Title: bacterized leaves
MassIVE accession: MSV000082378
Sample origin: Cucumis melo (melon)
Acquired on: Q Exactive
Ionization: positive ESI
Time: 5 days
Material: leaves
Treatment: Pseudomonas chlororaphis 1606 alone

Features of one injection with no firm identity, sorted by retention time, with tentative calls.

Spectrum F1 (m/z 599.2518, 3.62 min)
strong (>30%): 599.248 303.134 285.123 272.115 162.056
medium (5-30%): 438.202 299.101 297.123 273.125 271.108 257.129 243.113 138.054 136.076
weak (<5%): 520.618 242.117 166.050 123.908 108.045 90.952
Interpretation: C33H35N4O7+; most likely C33H34N4O7 as [M+H]+. No structure assigned. Confidence 0.86.
Fragment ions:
  108.045 C6H6NO+
  136.076 C8H10NO+
  138.054 C7H8NO2+
  162.056 C9H8NO2+
  166.050 C8H8NO3+
  242.117 C15H16NO2+
  243.113 C14H15N2O2+
  257.129 C15H17N2O2+
  271.108 C15H15N2O3+
  272.115 C15H16N2O3+•
  285.123 C16H17N2O3+
  297.123 C17H17N2O3+
  303.134 C16H19N2O4+
  438.202 C24H28N3O5+ (loss of C9H7NO2)
  599.248 precursor
Chance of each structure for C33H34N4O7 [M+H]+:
  0.06 C=CC1=C(C)C(=Cc2[nH]c(C=C3N=C(C=C4NC(=O)C(C)=C4C4CO4)C(C)=C3CCC(=O)O)c(CCC(=O)O)c2C)NC1=O (in silico)
  0.03 C=CC1=C(C)C(=Cc2[nH]c(C(=O)c3[nH]c(C=C4NC(=O)C(C)=C4CCC(=O)O)c(CCC(=O)O)c3C)c(C)c2C=C)NC1=O
  0.03 C=CC1=C(C)C(=Cc2[nH]c(C(=O)c3[nH]c(C=C4NC(=O)C(C)=C4C=C)c(C)c3CCC(=O)O)c(CCC(=O)O)c2C)NC1=O
  0.88 not listed

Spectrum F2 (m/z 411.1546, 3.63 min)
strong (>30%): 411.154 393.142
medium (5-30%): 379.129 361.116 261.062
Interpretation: Reads as metal adduct ion. Confidence 0.71.

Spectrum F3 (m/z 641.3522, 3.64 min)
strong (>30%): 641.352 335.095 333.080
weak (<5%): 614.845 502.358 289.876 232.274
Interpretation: Ion formula probably C31H54NaO12+. Confidence 0.74.
Fragment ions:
  333.080 C11H18NaO10+
  335.095 C11H20NaO10+
  641.352 precursor

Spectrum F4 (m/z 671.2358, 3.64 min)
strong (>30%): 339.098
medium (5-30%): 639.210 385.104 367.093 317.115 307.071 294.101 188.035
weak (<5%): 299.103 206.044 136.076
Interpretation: Ion formula probably C35H35N4O10+. Confidence 0.70.
Fragment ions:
  188.035 C10H6NO3+
  299.103 C16H15N2O4+
  307.071 C17H11N2O4+
  339.098 C18H15N2O5+
  367.093 C19H15N2O6+
  385.104 C19H17N2O7+
  639.210 C34H31N4O9+ (loss of CH4O)

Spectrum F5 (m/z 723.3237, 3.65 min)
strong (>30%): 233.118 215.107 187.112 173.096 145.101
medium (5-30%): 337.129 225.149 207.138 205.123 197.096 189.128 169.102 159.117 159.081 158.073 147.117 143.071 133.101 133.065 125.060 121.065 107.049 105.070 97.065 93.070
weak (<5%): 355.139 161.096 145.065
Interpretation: Tentative formulas, best first: C36H51O15+ (100% of fragment height). If right, neutral C36H50O15, [M+H]+. If C36H51O15+: peaks explained: 355.139 C17H23O8+, 337.129 C17H21O7+, 233.118 C14H17O3+, 225.149 C13H21O3+, 215.107 C14H15O2+, 207.138 C13H19O2+, 205.123 C13H17O2+, 197.096 C14H13O+, 189.128 C13H17O+, 187.112 C13H15O+, 173.096 C12H13O+, 169.102 C13H13+, 161.096 C11H13O+, 159.117 C12H15+, 159.081 C11H11O+, 147.117 C11H15+, 145.101 C11H13+, 145.065 C10H9O+, 143.071 C7H11O3+, 133.101 C10H13+, 133.065 C9H9O+, 125.060 C7H9O2+, 121.065 C8H9O+, 107.049 C7H7O+, 105.070 C8H9+, 97.065 C6H9O+, 93.070 C7H9+.

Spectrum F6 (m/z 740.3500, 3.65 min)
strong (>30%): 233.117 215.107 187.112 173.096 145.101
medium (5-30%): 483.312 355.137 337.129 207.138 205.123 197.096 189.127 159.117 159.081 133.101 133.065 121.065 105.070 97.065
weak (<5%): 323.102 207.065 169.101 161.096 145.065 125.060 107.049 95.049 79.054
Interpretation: Ion formula probably C36H54NO15+. Confidence 0.64.
Fragment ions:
  97.065 C6H9O+
  105.070 C8H9+
  121.065 C8H9O+
  133.065 C9H9O+
  133.101 C10H13+
  145.101 C11H13+
  159.081 C11H11O+
  159.117 C12H15+
  173.096 C12H13O+
  187.112 C13H15O+
  189.127 C13H17O+
  197.096 C14H13O+
  205.123 C13H17O2+
  207.138 C13H19O2+
  215.107 C14H15O2+
  233.117 C14H17O3+
  337.129 C17H21O7+
  355.137 C27H17N+•
  483.312 C30H43O5+

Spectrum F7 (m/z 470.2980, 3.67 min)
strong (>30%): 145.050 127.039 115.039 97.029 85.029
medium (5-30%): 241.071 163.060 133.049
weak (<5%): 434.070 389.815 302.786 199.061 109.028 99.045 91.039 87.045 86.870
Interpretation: C21H44NO10+; most likely C21H40O10 as [M+NH4]+. No structure assigned. A better scan would help confirm this. Confidence 0.74.
Fragment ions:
  85.029 C4H5O2+
  97.029 C5H5O2+
  115.039 C5H7O3+
  127.039 C6H7O3+
  133.049 C5H9O4+
  145.050 C6H9O4+
  163.060 C6H11O5+
  241.071 C11H13O6+

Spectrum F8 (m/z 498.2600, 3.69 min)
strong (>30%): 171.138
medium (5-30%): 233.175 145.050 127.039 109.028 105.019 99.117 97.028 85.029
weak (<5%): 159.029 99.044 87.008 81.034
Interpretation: Fragments with one fitting formula: 171.138 C10H19O2+, 145.050 C6H9O4+, 127.039 C6H7O3+, 109.028 C6H5O2+, 105.019 C3H5O4+, 99.117 C7H15+, 97.028 C5H5O2+, 85.029 C4H5O2+. Tentative formulas, best first: C27H36N3O6+ (98% of fragment height); C23H42NNaO7P+ (98% of fragment height).

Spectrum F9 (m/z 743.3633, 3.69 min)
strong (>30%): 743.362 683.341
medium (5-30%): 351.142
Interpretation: Tentatively Cucurbitacin B 2-O-beta-D-glucoside, CC(=O)OC(C)(C)C=CC(=O)C(C)(O)C1C(O)CC2(C)C3CC=C4C(CC(OC5OC(CO)C(O)C(O)C5O)C(=O)C4(C)C)C3(C)C(=O)CC12C or a related isomer (C38H56O13, [M+Na]+). Confidence 0.58.
Fragment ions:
  351.142 C16H24NaO7+
  683.341 C36H52NaO11+ (loss of C2H4O2)
  743.362 precursor
Chance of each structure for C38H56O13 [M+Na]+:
  0.58 Cucurbitacin B 2-O-beta-D-glucoside, CC(=O)OC(C)(C)C=CC(=O)C(C)(O)C1C(O)CC2(C)C3CC=C4C(CC(OC5OC(CO)C(O)C(O)C5O)C(=O)C4(C)C)C3(C)C(=O)CC12C
  0.42 not listed

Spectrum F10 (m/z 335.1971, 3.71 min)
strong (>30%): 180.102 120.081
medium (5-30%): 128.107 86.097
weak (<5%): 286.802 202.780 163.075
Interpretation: Tentatively COC(=O)C(Cc1ccccc1)NC(=O)C(CC(C)C)NC(C)=O or a related isomer (C18H26N2O4, [M+H]+). Likely class: Carboxylic acids and derivatives. Confidence 0.63.
Fragment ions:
  86.097 C5H12N+
  120.081 C8H10N+
  128.107 C7H14NO+
  163.075 C10H11O2+ (loss of C8H16N2O2)
  180.102 C10H14NO2+ (loss of C8H13NO2)
Chance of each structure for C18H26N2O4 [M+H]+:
  0.63 COC(=O)C(Cc1ccccc1)NC(=O)C(CC(C)C)NC(C)=O
  0.37 not listed

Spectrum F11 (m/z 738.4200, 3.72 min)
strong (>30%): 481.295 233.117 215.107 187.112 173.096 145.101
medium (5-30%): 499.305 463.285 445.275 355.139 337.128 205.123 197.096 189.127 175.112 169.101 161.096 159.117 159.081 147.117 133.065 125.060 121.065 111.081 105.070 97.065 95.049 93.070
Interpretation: Fragments with one fitting formula: 169.101 C13H13+, 159.117 C12H15+, 147.117 C11H15+, 145.101 C11H13+, 125.060 C7H9O2+, 121.065 C8H9O+, 111.081 C7H11O+, 105.070 C8H9+, 97.065 C6H9O+, 95.049 C6H7O+, 93.070 C7H9+. Tentative formulas, best first: C40H61NNaO10+ (100% of fragment height).

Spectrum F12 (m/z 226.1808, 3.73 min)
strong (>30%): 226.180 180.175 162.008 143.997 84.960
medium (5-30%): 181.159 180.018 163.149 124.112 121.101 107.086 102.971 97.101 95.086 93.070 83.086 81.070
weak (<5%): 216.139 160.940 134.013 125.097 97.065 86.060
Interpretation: Ion formula probably C13H24NO2+.

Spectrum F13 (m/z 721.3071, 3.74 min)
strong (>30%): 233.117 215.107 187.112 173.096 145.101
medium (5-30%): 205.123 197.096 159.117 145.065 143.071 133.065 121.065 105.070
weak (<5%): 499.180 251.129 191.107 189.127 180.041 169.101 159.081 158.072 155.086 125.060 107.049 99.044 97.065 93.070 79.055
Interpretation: Tentative formulas, best first: C36H49O15+ (100% of fragment height). If right, neutral C36H48O15, [M+H]+. If C36H49O15+: assigned ions: 233.117 C14H17O3+, 215.107 C14H15O2+, 205.123 C13H17O2+, 197.096 C14H13O+, 187.112 C13H15O+, 173.096 C12H13O+, 169.101 C13H13+, 159.117 C12H15+, 159.081 C11H11O+, 145.101 C11H13+, 145.065 C10H9O+, 143.071 C7H11O3+, 133.065 C9H9O+, 125.060 C7H9O2+, 121.065 C8H9O+, 105.070 C8H9+, 97.065 C6H9O+.

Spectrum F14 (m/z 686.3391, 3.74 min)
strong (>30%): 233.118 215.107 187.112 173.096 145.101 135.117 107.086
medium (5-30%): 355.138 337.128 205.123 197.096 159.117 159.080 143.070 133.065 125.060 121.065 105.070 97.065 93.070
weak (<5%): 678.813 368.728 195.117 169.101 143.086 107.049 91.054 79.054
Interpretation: Tentative formulas, best first: C33H52NO14+ (100% of fragment height). If right, neutral C33H48O14, [M+NH4]+. If C33H52NO14+: fragments: 355.138 C17H23O8+, 337.128 C17H21O7+, 233.118 C14H17O3+, 215.107 C14H15O2+, 205.123 C13H17O2+, 197.096 C14H13O+, 187.112 C13H15O+, 173.096 C12H13O+, 159.117 C12H15+, 159.080 C11H11O+, 145.101 C11H13+, 143.070 C7H11O3+, 135.117 C10H15+, 133.065 C9H9O+, 125.060 C7H9O2+, 121.065 C8H9O+, 107.086 C8H11+, 105.070 C8H9+, 97.065 C6H9O+, 93.070 C7H9+, 91.054 C7H7+.

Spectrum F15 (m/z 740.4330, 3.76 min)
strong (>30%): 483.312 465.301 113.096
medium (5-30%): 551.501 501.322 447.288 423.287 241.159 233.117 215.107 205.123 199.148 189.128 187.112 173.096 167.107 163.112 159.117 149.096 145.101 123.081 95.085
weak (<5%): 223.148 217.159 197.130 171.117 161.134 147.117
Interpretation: Fragments with one fitting formula: 163.112 C11H15O+, 159.117 C12H15+, 149.096 C10H13O+, 145.101 C11H13+, 123.081 C8H11O+, 113.096 C7H13O+, 95.085 C7H11+. Tentative formulas, best first: C40H63NNaO10+ (97% of fragment height).

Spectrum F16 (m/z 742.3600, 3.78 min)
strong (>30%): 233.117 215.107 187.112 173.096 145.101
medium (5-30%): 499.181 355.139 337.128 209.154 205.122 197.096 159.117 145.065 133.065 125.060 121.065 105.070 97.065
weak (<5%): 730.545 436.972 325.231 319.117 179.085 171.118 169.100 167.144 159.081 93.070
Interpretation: Fragments with one fitting formula: 159.117 C12H15+, 145.101 C11H13+, 125.060 C7H9O2+, 121.065 C8H9O+, 105.070 C8H9+, 97.065 C6H9O+. Tentative formulas, best first: C43H52NO10+ (97% of fragment height).

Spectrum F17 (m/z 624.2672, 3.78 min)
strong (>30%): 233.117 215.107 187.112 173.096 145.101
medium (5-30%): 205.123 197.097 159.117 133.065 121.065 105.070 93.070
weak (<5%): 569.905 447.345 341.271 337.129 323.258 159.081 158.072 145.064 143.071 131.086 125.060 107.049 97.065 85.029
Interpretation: Fragments with one fitting formula: 159.117 C12H15+, 145.101 C11H13+, 105.070 C8H9+, 93.070 C7H9+. Tentative formulas, best first: C30H42NO13+ (98% of fragment height).

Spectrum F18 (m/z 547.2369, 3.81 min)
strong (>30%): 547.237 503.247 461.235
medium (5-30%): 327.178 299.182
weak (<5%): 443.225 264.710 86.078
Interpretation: Ion formula probably C23H40NaO13+. Confidence 0.59.
Fragment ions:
  299.182 C14H28NaO5+
  327.178 C15H28NaO6+
  461.235 C20H38NaO10+ (loss of C3H2O3)
  503.247 C22H40NaO11+ (loss of CO2)
  547.237 precursor

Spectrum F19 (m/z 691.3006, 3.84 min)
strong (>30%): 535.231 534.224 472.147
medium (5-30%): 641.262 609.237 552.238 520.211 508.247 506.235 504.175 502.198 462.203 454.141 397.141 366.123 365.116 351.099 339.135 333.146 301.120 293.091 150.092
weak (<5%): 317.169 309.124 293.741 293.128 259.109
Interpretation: Ion formula probably C36H43N4O10+. Confidence 0.59.
Fragment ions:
  150.092 C9H12NO+
  259.109 C14H15N2O3+
  293.091 C17H13N2O3+
  293.128 C18H17N2O2+
  301.120 C16H17N2O4+
  309.124 C18H17N2O3+
  333.146 C17H21N2O5+
  339.135 C19H19N2O4+
  351.099 C19H15N2O5+
  366.123 C23H16N3O2+
  397.141 C21H21N2O6+
  454.141 C26H20N3O5+
  462.203 C26H28N3O5+
  472.147 C23H24N2O9+•
  502.198 C28H28N3O6+ (loss of C8H15NO4)
  504.175 C27H26N3O7+ (loss of C9H17NO3)
  520.211 C33H30NO5+ (loss of C3H13N3O5)
  534.224 C29H32N3O7+ (loss of C7H11NO3)
  552.238 C34H34NO6+ (loss of C2H9N3O4)
  641.262 C35H37N4O8+ (loss of CH6O2)
